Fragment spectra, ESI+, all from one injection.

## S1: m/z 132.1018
59.074:100 132.101:99[precursor] 58.064:97[C3H8N+ (C3H6O2 lost)] 60.080:59[C3H10N+ (C3H4O2 lost)] 73.028:48[C3H5O2+ (C3H9N lost)] 77.036:19 107.057:15 92.897:10 107.048:10 105.069:10 74.033:9 98.057:8 91.927:8 79.057:5 74.059:5[C3H8NO+ (C3H6O lost)] 77.940:4 75.033:4
Call: C6H14NO2+; most likely C6H13NO2 as [M+H]+. No structure assigned. (p = 0.89). Elutes at 0.1 min.
Candidates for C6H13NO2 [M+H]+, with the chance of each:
  Beta-alanine betaine, C[N+](C)(C)CCC(=O)[O-]: 0.55
  none of these: 0.45

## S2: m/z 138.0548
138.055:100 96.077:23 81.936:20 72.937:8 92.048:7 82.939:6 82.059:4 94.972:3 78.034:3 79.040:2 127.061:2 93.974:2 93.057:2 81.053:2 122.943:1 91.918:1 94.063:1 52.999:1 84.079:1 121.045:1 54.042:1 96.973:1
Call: Composition C7H8NO2+; not identified further. Elutes at 0.1 min.

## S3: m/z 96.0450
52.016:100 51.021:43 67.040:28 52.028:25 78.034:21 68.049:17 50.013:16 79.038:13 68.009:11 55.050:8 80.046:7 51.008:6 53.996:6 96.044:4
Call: Composition C5H6NO+; not identified further. A better scan would help confirm this. Some main peaks are unassigned, so the spectrum may be mixed. Elutes at 0.4 min.

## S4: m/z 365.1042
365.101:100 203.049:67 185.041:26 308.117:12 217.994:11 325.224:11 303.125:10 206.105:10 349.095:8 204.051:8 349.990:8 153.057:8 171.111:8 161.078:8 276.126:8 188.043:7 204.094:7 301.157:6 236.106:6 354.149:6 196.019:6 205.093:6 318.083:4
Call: Composition C12H22NaO11+; not identified further. Elutes at 0.4 min.

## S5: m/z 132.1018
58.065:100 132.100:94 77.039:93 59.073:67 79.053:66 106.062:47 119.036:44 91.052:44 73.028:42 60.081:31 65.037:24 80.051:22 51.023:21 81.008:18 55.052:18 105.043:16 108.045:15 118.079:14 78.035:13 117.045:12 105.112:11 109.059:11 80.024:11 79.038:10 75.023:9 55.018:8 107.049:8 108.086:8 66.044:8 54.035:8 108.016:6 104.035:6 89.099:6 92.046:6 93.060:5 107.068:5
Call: Composition C6H14NO2+; not identified further. Elutes at 0.5 min.

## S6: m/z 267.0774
203.078:100[C9H12N2NaO2+ (CH4OS lost)] 267.076:75[precursor] 176.057:36 124.037:15[C4H7NNaO2+] 204.089:14 242.106:13 177.009:12[C6H6N2NaOS+ (C4H10O2 lost)] 154.071:12 127.034:10[C5H7N2S+] 177.062:10 128.089:10 154.088:10 252.051:9 227.100:8 183.149:8 185.107:8 242.133:7 168.078:7 182.971:6 225.969:6 223.065:5 98.060:5[C5H8NO+] 193.104:5 179.047:4[C5H11N2O3S+ (C5H5Na lost)] 114.055:4[C5H8NO2+] 249.134:4 252.139:4 136.058:3 205.081:3
Call: Ion formula probably C10H16N2NaO3S+. A better scan would help confirm this. (p = 0.69). Elutes at 0.5 min.
Candidates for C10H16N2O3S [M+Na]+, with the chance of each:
  Cyclo(L-Pro-OMet), C[S+]([O-])CCC1NC(=O)C2CCCN2C1=O: 0.26
  none of these: 0.74

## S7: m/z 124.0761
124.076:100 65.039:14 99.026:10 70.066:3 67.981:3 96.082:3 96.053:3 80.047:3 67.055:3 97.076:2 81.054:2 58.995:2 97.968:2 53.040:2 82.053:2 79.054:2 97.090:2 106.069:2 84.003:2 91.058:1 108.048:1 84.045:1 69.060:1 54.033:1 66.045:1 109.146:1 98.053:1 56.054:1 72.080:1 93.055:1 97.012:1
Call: C7H10NO+; most likely C7H9NO as [M+H]+. No structure assigned. Elutes at 0.6 min.

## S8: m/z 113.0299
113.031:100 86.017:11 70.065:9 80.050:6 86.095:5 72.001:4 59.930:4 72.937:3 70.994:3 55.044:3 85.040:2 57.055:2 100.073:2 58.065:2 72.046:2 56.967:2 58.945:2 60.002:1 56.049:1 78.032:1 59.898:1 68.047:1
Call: Mass differences fit C4H8 to 56.967. Fragments with one fitting formula: 80.050 C5H6N+. Elutes at 0.6 min.

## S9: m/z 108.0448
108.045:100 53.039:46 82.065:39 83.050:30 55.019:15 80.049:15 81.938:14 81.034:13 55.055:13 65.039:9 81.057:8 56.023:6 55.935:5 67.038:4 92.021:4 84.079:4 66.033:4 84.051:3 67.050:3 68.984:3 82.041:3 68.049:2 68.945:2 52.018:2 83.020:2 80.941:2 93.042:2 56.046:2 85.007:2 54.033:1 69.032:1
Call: Ion formula probably C6H6NO+. A better scan would help confirm this. Elutes at 0.6 min.

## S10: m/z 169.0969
169.096:100[precursor] 70.065:32[C4H8N+ (C4H5NO2 lost)] 86.096:13[C5H12N+ (C3HNO2 lost)] 72.081:9[C4H10N+ (C4H3NO2 lost)] 152.068:8 125.076:5 56.050:5[C3H6N+] 68.058:5 141.098:5 99.024:4 139.044:4 87.026:4 125.115:4 85.040:4[C3H5N2O+ (C5H8O lost)] 151.089:4 112.069:3 152.054:3 126.093:3[C7H12NO+ (HNCO lost)] 153.071:3 129.103:3 69.068:3[C5H9+] 100.926:2 72.044:2[C3H6NO+ (C5H7NO lost)] 113.105:2[C6H13N2+ (C2O2 lost)] 65.043:2 125.995:2 115.051:2[C4H7N2O2+ (C4H6 lost)] 141.999:2 107.073:2 112.113:2 97.009:2 71.072:1 113.038:1 114.088:1 140.061:1
Call: C8H13N2O2+; most likely C8H12N2O2 as [M+H]+. No structure assigned. (p = 0.85). Elutes at 0.6 min.
Candidates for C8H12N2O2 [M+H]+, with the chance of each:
  Cyclo(-Ala-Pro), CC1N=C(O)C2CCCN2C1=O: 0.13
  none of these: 0.87

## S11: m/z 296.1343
164.093:100[C7H10N5+] 296.134:85[precursor] 165.095:12 149.066:3
Call: Tentatively n6-ethyladenosine, CCNc1ncnc2c1ncn2C1OC(CO)C(O)C1O or a related isomer (C12H17N5O4, [M+H]+). (p = 0.61). Elutes at 0.7 min.
Candidates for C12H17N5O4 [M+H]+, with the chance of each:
  N6,N6-Dimethyladenosine, CN(C)c1ncnc2c1ncn2C1OC(CO)C(O)C1O: 0.30
  n6-ethyladenosine, CCNc1ncnc2c1ncn2C1OC(CO)C(O)C1O: 0.03
  none of these: 0.67

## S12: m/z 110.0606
110.060:100[precursor] 82.065:73[C5H8N+ (CO lost)] 83.049:41[C5H7O+ (HCN lost)] 55.054:28[C4H7+ (C2HNO lost)] 81.034:26[C5H5O+ (CH3N lost)] 86.096:18 80.053:13 67.054:13[C5H7+ (HNCO lost)] 67.043:13 53.039:10[C4H5+ (C2H3NO lost)] 58.027:8[C2H4NO+ (C4H4 lost)] 85.041:8 69.070:7 96.082:7 82.036:6 70.027:5 65.040:5 84.080:4 69.034:4[C4H5O+ (C2H3N lost)] 57.045:4 69.055:4 68.046:3 66.042:3 56.047:3 94.048:3 79.055:2 83.981:2
Call: C6H8NO+; most likely C6H7NO as [M+H]+. No structure assigned. A better scan would help confirm this. (p = 0.76). Elutes at 0.7 min.
Candidates, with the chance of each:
  2-Azabicyclo[2.1.1]hexane-1-carboxylic acid, O=C(O)C12CC(CN1)C2 as [M+H-H2O]+: 0.19
  2,3-dihydro-1H-furo[3,4-b]pyrrole, c1occ2c1CCN2 as [M+H]+: 0.04
  none of these: 0.77

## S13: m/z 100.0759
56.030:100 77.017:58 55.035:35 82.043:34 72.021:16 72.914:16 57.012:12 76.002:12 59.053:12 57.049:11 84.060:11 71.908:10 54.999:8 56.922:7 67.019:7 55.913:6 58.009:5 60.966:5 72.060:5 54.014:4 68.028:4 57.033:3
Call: Composition C5H10NO+; not identified further. A better scan would help confirm this. Some main peaks are unassigned, so the spectrum may be mixed. Elutes at 0.7 min.

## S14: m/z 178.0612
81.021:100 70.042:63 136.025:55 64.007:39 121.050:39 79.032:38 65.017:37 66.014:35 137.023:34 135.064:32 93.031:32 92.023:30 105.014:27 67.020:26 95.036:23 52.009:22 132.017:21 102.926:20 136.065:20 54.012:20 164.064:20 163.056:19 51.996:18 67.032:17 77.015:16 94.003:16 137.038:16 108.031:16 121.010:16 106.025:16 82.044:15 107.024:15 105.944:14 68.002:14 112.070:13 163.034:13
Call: Ion formula probably C8H8N3O2+. A better scan would help confirm this. Some main peaks are unassigned, so the spectrum may be mixed. Elutes at 0.8 min.

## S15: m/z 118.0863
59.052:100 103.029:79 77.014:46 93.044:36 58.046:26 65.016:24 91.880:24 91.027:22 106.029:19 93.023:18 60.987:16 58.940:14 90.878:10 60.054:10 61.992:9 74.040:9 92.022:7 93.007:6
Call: Ion formula probably C5H12NO2+. Elutes at 0.8 min.

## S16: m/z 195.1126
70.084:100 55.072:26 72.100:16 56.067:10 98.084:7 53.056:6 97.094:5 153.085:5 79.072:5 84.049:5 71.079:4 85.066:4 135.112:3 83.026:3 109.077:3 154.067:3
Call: Ion formula probably C10H15N2O2+. A better scan would help confirm this. Some main peaks are unassigned, so the spectrum may be mixed. Elutes at 0.9 min.

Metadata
Sample origin: Antarctic bacteria
Instrument: Agilent QTOF
Medium: YES
Treatment: sodium nitroprusside (SNP)
Data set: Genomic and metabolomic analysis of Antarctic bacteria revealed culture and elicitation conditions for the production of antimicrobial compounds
